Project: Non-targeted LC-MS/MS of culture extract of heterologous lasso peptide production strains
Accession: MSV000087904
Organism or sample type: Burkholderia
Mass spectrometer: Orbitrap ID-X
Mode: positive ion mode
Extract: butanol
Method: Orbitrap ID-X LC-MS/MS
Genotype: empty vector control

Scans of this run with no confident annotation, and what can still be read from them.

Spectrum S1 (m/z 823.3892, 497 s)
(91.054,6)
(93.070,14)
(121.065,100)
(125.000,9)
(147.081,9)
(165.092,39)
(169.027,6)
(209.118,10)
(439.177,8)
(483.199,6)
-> Low-mass fragments fit 121.065 C8H9O+, 93.070 C7H9+, 91.054 C7H7+.

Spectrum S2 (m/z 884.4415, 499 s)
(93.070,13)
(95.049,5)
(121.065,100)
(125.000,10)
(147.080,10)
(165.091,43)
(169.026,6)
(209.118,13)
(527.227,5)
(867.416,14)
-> Low-mass fragments fit 165.091 C10H13O2+, 121.065 C8H9O+, 93.070 C7H9+.

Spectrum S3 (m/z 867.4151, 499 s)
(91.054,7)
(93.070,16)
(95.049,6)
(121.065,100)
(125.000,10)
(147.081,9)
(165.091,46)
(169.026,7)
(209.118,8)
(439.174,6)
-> Low-mass fragments fit 165.091 C10H13O2+, 121.065 C8H9O+, 95.049 C6H7O+, 93.070 C7H9+, 91.054 C7H7+.

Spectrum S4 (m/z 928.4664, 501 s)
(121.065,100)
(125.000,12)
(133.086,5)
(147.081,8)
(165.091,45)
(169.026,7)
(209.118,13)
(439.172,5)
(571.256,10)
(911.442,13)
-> Low-mass fragments fit 165.091 C10H13O2+, 121.065 C8H9O+.

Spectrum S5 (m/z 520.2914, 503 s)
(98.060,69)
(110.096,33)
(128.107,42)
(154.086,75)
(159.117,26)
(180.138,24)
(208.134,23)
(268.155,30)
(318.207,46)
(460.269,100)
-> [M+H]+ of C28H41NO8; a weak lead is CC(=O)OC(C)C=CC(=O)NC1CC(C)C(CC=C(C)C=CC2OC(CC=O)CC3(CO3)C2O)OC1C or something close to it. (p = 0.51).
Possible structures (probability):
Thailanstatin D, CC(=O)OC(C)C=CC(=O)NC1CC(C)C(CC=C(C)C=CC2CC3(CO3)CC(CC(=O)O)O2)OC1C as [M+H]+, p=0.20
CC(=O)OC(C)C=CC(=O)NC1CC(C)C(CC=C(C)C=CC2OC(CC(=O)O)CC(CO)C2O)OC1C as [M+H-H2O]+, p=0.04
CC(=O)OC(C)C=CC(=O)NC1CC(C)C(CC=C(C)C=CC2OC(CC=O)CC3(CO3)C2O)OC1C as [M+H]+, p=0.04
none of these, p=0.72
Fragment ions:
460.269: C26H38NO6+ loss of C2H4O2
318.207: C19H28NO3+
268.155: C14H22NO4+
208.134: C12H18NO2+
180.138: C11H18NO+
159.117: C12H15+
154.086: C8H12NO2+
128.107: C7H14NO+
110.096: C7H12N+
98.060: C5H8NO+

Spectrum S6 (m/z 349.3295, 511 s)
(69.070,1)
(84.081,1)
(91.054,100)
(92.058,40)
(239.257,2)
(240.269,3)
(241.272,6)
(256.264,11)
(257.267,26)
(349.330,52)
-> Tentative composition C23H42NO+. The selected precursor is its M+1 isotope peak. (p = 0.61)

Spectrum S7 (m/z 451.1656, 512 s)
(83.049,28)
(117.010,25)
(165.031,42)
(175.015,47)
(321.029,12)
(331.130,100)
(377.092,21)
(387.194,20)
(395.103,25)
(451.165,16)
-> Tentative composition C19H33O8P2+. (p = 0.61).
Fragment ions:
451.165: precursor
395.103: C15H25O8P2+ loss of C4H8
377.092: C15H23O7P2+ loss of C4H10O
321.029: C11H15O7P2+
175.015: C6H8O4P+
165.031: C5H10O4P+
83.049: C5H7O+

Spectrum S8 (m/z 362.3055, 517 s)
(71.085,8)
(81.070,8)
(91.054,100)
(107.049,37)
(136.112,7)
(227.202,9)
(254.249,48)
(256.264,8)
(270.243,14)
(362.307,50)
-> Likely formula C23H40NO2 ([M]+, ion C23H40NO2+). (p = 0.73).
Fragment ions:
362.307: precursor
270.243: C16H32NO2+ loss of C7H8
256.264: C16H34NO+
254.249: C16H32NO+
136.112: C9H14N+
107.049: C7H7O+
91.054: C7H7+
81.070: C6H9+
71.085: C5H11+

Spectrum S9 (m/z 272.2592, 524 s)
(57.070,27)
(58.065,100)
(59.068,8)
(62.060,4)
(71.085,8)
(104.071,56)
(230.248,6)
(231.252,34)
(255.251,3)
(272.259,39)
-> Likely 2-(Dodecyldimethylammonio)acetate, CCCCCCCCCCCC[N+](C)(C)CC(=O)[O-] or a close isomer (C16H33NO2, [M+H]+). Likely class: Carboxylic acids and derivatives. (p = 0.80).
Possible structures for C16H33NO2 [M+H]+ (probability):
2-(Dodecyldimethylammonio)acetate, CCCCCCCCCCCC[N+](C)(C)CC(=O)[O-], p=0.80
none of these, p=0.20
Fragment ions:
272.259: precursor
230.248: C14H32NO+ loss of C2H2O
104.071: C4H10NO2+
71.085: C5H11+
62.060: C2H8NO+
58.065: C3H8N+
57.070: C4H9+

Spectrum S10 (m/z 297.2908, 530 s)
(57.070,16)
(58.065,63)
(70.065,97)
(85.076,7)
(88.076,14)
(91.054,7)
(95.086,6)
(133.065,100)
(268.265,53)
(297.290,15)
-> The ion is C18H37N2O+. (p = 1.00).
Fragment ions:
297.290: precursor
95.086: C7H11+
91.054: C7H7+
88.076: C4H10NO+
85.076: C4H9N2+
70.065: C4H8N+
58.065: C3H8N+
57.070: C4H9+

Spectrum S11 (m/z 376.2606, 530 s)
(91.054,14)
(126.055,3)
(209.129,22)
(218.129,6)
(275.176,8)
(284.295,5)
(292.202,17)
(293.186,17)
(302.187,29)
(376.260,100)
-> Tentatively CC(C)(C)C(=O)Nc1cc(NC(=O)C(C)(C)C)cc(NC(=O)C(C)(C)C)c1 (C21H33N3O3, [M+H]+). Likely class: Benzene and substituted derivatives. (p = 0.69).
Possible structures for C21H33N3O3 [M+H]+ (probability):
CC(C)(C)C(=O)Nc1cc(NC(=O)C(C)(C)C)cc(NC(=O)C(C)(C)C)c1, p=0.69
none of these, p=0.31
Fragment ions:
376.260: precursor
302.187: C17H24N3O2+ loss of C4H10O
293.186: C16H25N2O3+ loss of C5H9N
292.202: C16H26N3O2+ loss of C5H8O
275.176: C16H23N2O2+
218.129: C12H16N3O+
209.129: C11H17N2O2+
126.055: C6H8NO2+
91.054: C7H7+

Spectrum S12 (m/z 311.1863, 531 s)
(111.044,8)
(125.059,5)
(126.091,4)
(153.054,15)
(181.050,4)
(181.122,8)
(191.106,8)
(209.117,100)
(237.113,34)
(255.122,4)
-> Likely formula C17H26O5 ([M+H]+, ion C17H27O5+). (p = 0.89).
Fragment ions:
237.113: C13H17O4+ loss of C4H10O
209.117: C12H17O3+
191.106: C12H15O2+
181.122: C11H17O2+
181.050: C9H9O4+
153.054: C8H9O3+
125.059: C7H9O2+
111.044: C6H7O2+

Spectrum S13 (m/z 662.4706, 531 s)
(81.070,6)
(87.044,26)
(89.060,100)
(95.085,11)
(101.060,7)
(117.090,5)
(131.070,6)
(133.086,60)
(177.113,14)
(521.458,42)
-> Tentative composition C31H68NO13+. This scan alone may not settle the call. (p = 0.78).
Possible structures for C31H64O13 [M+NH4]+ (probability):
CCCCCCCOCCOCCOCCOCCOCCOCCOCCOCCOCCOCCOCCOCCO, p=0.14
CC(CO)OCC(C)OCC(C)OCC(C)OCC(C)OCC(C)OCC(C)OCCOCCOCCOCCOCCO (in silico), p=0.05
none of these, p=0.81
Fragment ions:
177.113: C8H17O4+
133.086: C6H13O3+
131.070: C6H11O3+
117.090: C6H13O2+
101.060: C5H9O2+
95.085: C7H11+
89.060: C4H9O2+
87.044: C4H7O2+
81.070: C6H9+

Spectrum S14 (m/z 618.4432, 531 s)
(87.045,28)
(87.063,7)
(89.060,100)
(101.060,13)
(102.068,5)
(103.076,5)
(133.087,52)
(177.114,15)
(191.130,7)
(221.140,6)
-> Likely formula C29H60O12 ([M+NH4]+, ion C29H64NO12+). Likely class: Organooxygen compounds. (p = 0.85).
Possible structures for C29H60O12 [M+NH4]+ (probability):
CC(CO)OCC(C)OCC(C)OCC(C)OCC(C)OCC(C)OCC(C)OCCOCCOCCOCCO (in silico), p=0.10
none of these, p=0.90
Fragment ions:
177.114: C11H15NO+•
103.076: C5H11O2+
101.060: C5H9O2+
89.060: C4H9O2+
87.045: C4H7O2+

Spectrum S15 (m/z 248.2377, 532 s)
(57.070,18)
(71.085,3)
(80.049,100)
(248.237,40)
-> Likely 1-dodecylpyridin-1-ium, CCCCCCCCCCCC[n+]1ccccc1 or a close isomer (C17H30N, [M]+). Likely class: Pyridines and derivatives. (p = 0.74).
Possible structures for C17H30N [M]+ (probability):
1-dodecylpyridin-1-ium, CCCCCCCCCCCC[n+]1ccccc1, p=0.74
none of these, p=0.26
Fragment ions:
248.237: precursor
80.049: C5H6N+
57.070: C4H9+
